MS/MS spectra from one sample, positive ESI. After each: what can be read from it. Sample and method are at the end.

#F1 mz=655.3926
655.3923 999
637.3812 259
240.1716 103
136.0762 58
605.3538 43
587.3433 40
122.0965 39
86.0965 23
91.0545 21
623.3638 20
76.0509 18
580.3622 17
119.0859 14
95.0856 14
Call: Neutral losses: H2O to 637.3812. Low-mass fragments fit 136.0762 C8H10NO+, 122.0965 C8H12N+, 119.0859 C9H11+, 95.0856 C7H11+, 91.0545 C7H7+, 86.0965 C5H12N+. Commonly read as 136.0762 (tyrosine immonium), though other structures fit. Formula candidates: C32H55N4O10+ 0.13; C35H56N2NaO8+ 0.12. It comes off at 197 s.

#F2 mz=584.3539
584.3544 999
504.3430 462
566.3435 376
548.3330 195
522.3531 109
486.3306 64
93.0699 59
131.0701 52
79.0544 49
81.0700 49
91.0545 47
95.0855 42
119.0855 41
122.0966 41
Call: Neutral losses: H2O to 566.3435, 2 H2O to 548.3330. Formula candidates: C29H50N3O9+ 0.73. Top candidate: [M+H]+ of C29H49N3O9. Under C29H50N3O9+: main product ions: 566.3435 C29H48N3O8+, 548.3330 C29H46N3O7+, 522.3531 C28H48N3O6+, 504.3430 C28H46N3O5+, 131.0701 C6H11O3+, 122.0966 C8H12N+, 119.0855 C9H11+, 95.0855 C7H11+, 93.0699 C7H9+, 91.0545 C7H7+, 81.0700 C6H9+, 79.0544 C6H7+. It comes off at 197 s.

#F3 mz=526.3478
526.3482 999 precursor
508.3371 693 C27H46N3O6+ (H2O lost)
448.3062 153 C26H42NO5+ (CH6N2O2 lost)
122.0964 89 C8H12N+
242.1863 61 C12H24N3O2+
446.3381 58 C26H44N3O3+ (CH4O4 lost)
79.0545 56 C6H7+
131.0705 44 C6H11O3+
430.2933 43
386.3045 35 C25H40NO2+
107.0854 35 C8H11+
466.3179 34 C26H44NO6+ (CH4N2O lost)
490.3163 34
91.0543 34 C7H7+
Call: Ion formula probably C27H48N3O7+. It comes off at 206 s.

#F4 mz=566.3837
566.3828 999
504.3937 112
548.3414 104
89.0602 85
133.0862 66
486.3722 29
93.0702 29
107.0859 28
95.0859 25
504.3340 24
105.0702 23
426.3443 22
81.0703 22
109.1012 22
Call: Low-mass fragments fit 133.0862 C6H13O3+, 109.1012 C8H13+, 107.0859 C8H11+, 105.0702 C8H9+, 95.0859 C7H11+, 93.0702 C7H9+, 89.0602 C4H9O2+, 81.0703 C6H9+. Commonly read as 133.0862 (polyethylene glycol unit), 89.0602 (polyethylene glycol unit), though other structures fit. It comes off at 231 s.

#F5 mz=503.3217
259.1440 999 C15H19N2O2+
231.1493 757 C14H19N2O+
372.2285 330 C21H30N3O3+
197.1649 305 C11H21N2O+
174.1277 283 C12H16N+
86.0966 197 C5H12N+
503.3209 124 precursor
84.0810 110 C5H10N+
225.1598 88 C12H21N2O2+
132.0809 86 C9H10N+
344.2333 73 C20H30N3O2+
140.1434 70 C9H18N+
356.2555 70 C18H34N3O4+
120.0808 48 C8H10N+
Call: C27H43N4O5+; most likely C27H42N4O5 as [M+H]+. No structure assigned. It comes off at 234 s.

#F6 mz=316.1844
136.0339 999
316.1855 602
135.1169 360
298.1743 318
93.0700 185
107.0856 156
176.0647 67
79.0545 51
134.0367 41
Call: Neutral losses: H2O to 298.1743. Low-mass fragments fit 135.1169 C10H15+, 107.0856 C8H11+, 93.0700 C7H9+, 79.0545 C6H7+. It comes off at 232 s.

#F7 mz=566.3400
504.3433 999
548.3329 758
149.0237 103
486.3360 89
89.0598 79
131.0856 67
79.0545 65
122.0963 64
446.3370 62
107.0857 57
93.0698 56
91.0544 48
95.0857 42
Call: Low-mass fragments fit 131.0856 C10H11+, 122.0963 C8H12N+, 107.0857 C8H11+, 93.0698 C7H9+, 89.0598 C4H9O2+, 79.0545 C6H7+. It comes off at 227 s.

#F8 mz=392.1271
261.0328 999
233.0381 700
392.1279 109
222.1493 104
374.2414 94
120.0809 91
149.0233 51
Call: Formula candidates: C18H22N3O5S+ 0.81. Top candidate: [M+H]+ of C18H21N3O5S. Under C18H22N3O5S+: fragments: 261.0328 C12H9N2O3S+, 233.0381 C11H9N2O2S+, 149.0233 C8H5O3+, 120.0809 C8H10N+. It comes off at 214 s.

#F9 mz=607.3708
607.3705 999 precursor
589.3605 124 C31H49N4O7+ (H2O lost)
384.3018 103 C24H38N3O+
532.3386 80 C29H46N3O6+ (C2H5NO2 lost)
93.0700 43 C7H9+
91.0544 34 C7H7+
163.1230 28 C10H15N2+
107.0492 27 C7H7O+
571.3499 26 C31H47N4O6+ (2 H2O lost)
105.0699 26 C8H9+
119.0857 24 C9H11+
474.3352 23
145.1011 22 C11H13+
79.0545 21 C6H7+
Call: Ion formula probably C31H51N4O8+. It comes off at 214 s.
Structure candidates for C31H52N4O9 [M+H-H2O]+, most likely first: Octacosamicin A, N=C(N)N(O)CCCCCC=CC=CC(=O)CCCC=CC=CCCCCC(O)CC(O)CC(O)C(O)C(=O)NCC(=O)O 38%; not listed 62%

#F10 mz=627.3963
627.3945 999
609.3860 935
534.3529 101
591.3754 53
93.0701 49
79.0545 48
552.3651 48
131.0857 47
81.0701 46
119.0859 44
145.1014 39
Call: Neutral losses: H2O to 609.3860. Formula candidates: C31H55N4O9+ 0.55; C29H60N2O10P+ 0.26; C34H56N2NaO7+ 0.15. Top candidate: [M+H]+ of C31H54N4O9. Under C31H55N4O9+: peaks explained: 609.3860 C31H53N4O8+, 591.3754 C31H51N4O7+, 552.3651 C29H50N3O7+, 534.3529 C29H48N3O6+, 145.1014 C11H13+, 131.0857 C10H11+, 119.0859 C9H11+, 93.0701 C7H9+, 81.0701 C6H9+, 79.0545 C6H7+. It comes off at 215 s.

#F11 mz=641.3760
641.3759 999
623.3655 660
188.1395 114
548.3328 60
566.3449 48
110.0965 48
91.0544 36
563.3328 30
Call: Neutral losses: H2O to 623.3655. Low-mass fragments fit 110.0965 C7H12N+, 91.0544 C7H7+. Formula candidates: C31H53N4O10+ 0.31. It comes off at 182 s.

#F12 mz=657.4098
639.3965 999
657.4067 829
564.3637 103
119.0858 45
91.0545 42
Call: Formula candidates: C32H57N4O10+ 0.10. It comes off at 198 s.

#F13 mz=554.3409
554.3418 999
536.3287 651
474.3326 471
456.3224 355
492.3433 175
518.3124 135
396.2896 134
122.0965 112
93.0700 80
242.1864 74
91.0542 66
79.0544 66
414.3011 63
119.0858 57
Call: Neutral losses: H2O to 536.3287. Low-mass fragments fit 122.0965 C8H12N+, 119.0858 C9H11+, 93.0700 C7H9+, 91.0542 C7H7+, 79.0544 C6H7+. It comes off at 206 s.

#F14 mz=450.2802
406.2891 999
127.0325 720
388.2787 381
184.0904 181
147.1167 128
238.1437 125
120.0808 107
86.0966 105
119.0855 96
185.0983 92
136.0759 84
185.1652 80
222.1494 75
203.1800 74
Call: Neutral losses: CO2 to 406.2891. Low-mass fragments fit 147.1167 C11H15+, 136.0759 C8H10NO+, 120.0808 C8H10N+, 119.0855 C9H11+, 86.0966 C5H12N+. Formula candidates: C24H40N3O3S+ 0.10. It comes off at 212 s.

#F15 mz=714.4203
714.4175 999 precursor
582.3751 840 C33H53NNaO6+
502.3641 181 C32H49NNaO2+
520.3737 86
564.3643 83 C33H51NNaO5+
86.0966 83 C5H12N+
Call: Ion formula probably C38H61NNaO10+. It comes off at 225 s.

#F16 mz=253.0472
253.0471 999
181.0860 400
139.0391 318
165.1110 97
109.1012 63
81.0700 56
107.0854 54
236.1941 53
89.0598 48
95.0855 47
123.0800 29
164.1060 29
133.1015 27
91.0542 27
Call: Low-mass fragments fit 139.0391 C7H7O3+, 95.0855 C7H11+, 91.0542 C7H7+, 89.0598 C4H9O2+, 81.0700 C6H9+. It comes off at 230 s.

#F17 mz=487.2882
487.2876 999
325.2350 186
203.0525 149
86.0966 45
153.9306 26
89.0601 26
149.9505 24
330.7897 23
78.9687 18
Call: Neutral losses: C6H10O5 to 325.2350. Low-mass fragments fit 89.0601 C4H9O2+, 86.0966 C5H12N+. Commonly read as 86.0966 (leucine or isoleucine immonium), though other structures fit. It comes off at 242 s.

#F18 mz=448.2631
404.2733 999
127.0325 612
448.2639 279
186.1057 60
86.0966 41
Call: Neutral losses: CO2 to 404.2733. Formula candidates: C24H38N3O3S+ 0.34. It comes off at 195 s.

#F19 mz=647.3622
605.3411 999 C30H50N2NaO9+ (CH2N2 lost)
647.3625 402 precursor
587.3303 153 C30H48N2NaO8+ (CH4N2O lost)
530.3091 91
492.2568 91 C24H39NNaO8+
Call: Ion formula probably C31H52N4NaO9+. It comes off at 218 s.
Structure candidates for C31H52N4O9 [M+Na]+, most likely first: Octacosamicin A, N=C(N)N(O)CCCCCC=CC=CC(=O)CCCC=CC=CCCCCC(O)CC(O)CC(O)C(O)C(=O)NCC(=O)O 37%; not listed 63%

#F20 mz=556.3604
538.3486 999 C28H48N3O7+ (H2O lost)
556.3598 457 precursor
520.3372 129 C28H46N3O6+ (2 H2O lost)
79.0546 47 C6H7+
Call: C28H50N3O8+; most likely C28H49N3O8 as [M+H]+. No structure assigned. It comes off at 197 s.

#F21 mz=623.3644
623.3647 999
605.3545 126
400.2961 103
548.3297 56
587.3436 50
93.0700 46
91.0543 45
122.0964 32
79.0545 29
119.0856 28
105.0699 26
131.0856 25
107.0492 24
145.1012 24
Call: Neutral losses: H2O to 605.3545, 2 H2O to 587.3436. Low-mass fragments fit 145.1012 C11H13+, 131.0856 C10H11+, 122.0964 C8H12N+, 119.0856 C9H11+, 107.0492 C7H7O+, 105.0699 C8H9+, 93.0700 C7H9+, 91.0543 C7H7+, 79.0545 C6H7+. Commonly read as 91.0543 (benzyl or tropylium), though other structures fit. It comes off at 214 s.

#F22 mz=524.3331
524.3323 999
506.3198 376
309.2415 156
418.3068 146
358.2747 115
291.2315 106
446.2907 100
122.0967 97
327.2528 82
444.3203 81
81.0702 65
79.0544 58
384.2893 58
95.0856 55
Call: Low-mass fragments fit 122.0967 C8H12N+, 95.0856 C7H11+, 81.0702 C6H9+, 79.0544 C6H7+. It comes off at 212 s.

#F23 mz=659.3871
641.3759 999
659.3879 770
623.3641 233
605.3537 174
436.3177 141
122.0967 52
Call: Neutral losses: H2O to 641.3759, 2 H2O to 623.3641, 3 H2O to 605.3537. Low-mass fragments fit 122.0967 C8H12N+. Formula candidates: C31H55N4O11+ 0.27; C34H56N2NaO9+ 0.08. It comes off at 183 s.

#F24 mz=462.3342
462.3331 999 precursor
303.2423 798 C19H31N2O+
178.1592 143 C12H20N+
349.2484 131 C20H33N2O3+
218.1549 73 C14H20NO+
190.1223 57 C12H16NO+
140.1434 38 C9H18N+
Call: Ion formula probably C26H44N3O4+. A better scan would help confirm this. It comes off at 235 s.

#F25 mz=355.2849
131.0703 999 C6H11O3+
89.0597 188
95.0858 145 C7H11+
81.0701 126 C6H9+
355.2868 124 precursor
109.1010 81 C8H13+
75.0443 70 C3H7O2+
308.8999 68
210.1320 66
178.1591 64
97.1014 60 C7H13+
123.1172 51 C9H15+
135.1169 50 C10H15+
314.1735 45
Call: Ion formula probably C21H39O4+. It comes off at 240 s.

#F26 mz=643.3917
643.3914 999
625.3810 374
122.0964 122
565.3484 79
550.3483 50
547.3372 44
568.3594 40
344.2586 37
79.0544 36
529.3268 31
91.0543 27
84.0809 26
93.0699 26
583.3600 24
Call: Neutral losses: H2O to 625.3810, C2H5NO2 to 568.3594. Low-mass fragments fit 122.0964 C8H12N+, 93.0699 C7H9+, 91.0543 C7H7+, 84.0809 C5H10N+, 79.0544 C6H7+. Formula candidates: C31H55N4O10+ 0.34. It comes off at 191 s.

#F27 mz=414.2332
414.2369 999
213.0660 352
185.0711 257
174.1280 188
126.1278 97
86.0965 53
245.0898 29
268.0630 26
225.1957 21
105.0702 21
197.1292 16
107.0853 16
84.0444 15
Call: Low-mass fragments fit 174.1280 C12H16N+, 126.1278 C8H16N+, 105.0702 C8H9+, 86.0965 C5H12N+. Commonly read as 86.0965 (leucine or isoleucine immonium), though other structures fit. It comes off at 232 s.

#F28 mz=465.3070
249.2214 999 C17H29O+
231.2111 664 C17H27+
211.2059 588 C14H27O+
95.0857 444 C7H11+
193.1952 412 C14H25+
267.2312 386 C17H31O2+
81.0701 320 C6H9+
97.1013 299 C7H13+
109.1011 297 C8H13+
123.1169 215 C9H15+
285.2420 205 C17H33O3+
137.1328 204 C10H17+
111.1171 192 C8H15+
151.1483 171 C11H19+
Call: Tentatively the lipid MGMG 14:0 (C23H44O9, [M+H]+). Another ion of the same compound would help confirm this. It comes off at 241 s.

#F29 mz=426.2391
120.0808 999 C8H10N+
86.0966 762 C5H12N+
233.1650 605 C14H21N2O+
261.1598 215 C15H21N2O2+
313.1544 147 C18H21N2O3+
166.0862 81 C9H12NO2+
Call: [M+H]+ of C24H31N3O4; a weak lead is Leu-Phe-Phe, CC(C)CC(N)C(=O)NC(Cc1ccccc1)C(=O)NC(Cc1ccccc1)C(=O)O or something close to it. It comes off at 180 s.
Structure candidates for C24H31N3O4 [M+H]+, most likely first: Phe-Leu-Phe, CC(C)CC(NC(=O)C(N)Cc1ccccc1)C(=O)NC(Cc1ccccc1)C(=O)O 25%; Leu-Phe-Phe, CC(C)CC(N)C(=O)NC(Cc1ccccc1)C(=O)NC(Cc1ccccc1)C(=O)O 14%; Phe-Phe-Leu, CC(C)CC(NC(=O)C(Cc1ccccc1)NC(=O)C(N)Cc1ccccc1)C(=O)O 4%; Phe-Ile-Phe, CCC(C)C(NC(=O)C(N)Cc1ccccc1)C(=O)NC(Cc1ccccc1)C(=O)O 3%; not listed 54%

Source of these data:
Species: Amycolatopsis
Instrument: Q-Exactive
Preparation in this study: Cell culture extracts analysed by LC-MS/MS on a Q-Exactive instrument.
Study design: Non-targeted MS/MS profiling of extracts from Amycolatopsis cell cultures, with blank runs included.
Method: Q-Exactive LC-MS/MS
Material: cell culture extract
Study: Amycolatopsis Extracts
Tags: Amycolatopsis, LC-MS/MS, extracts
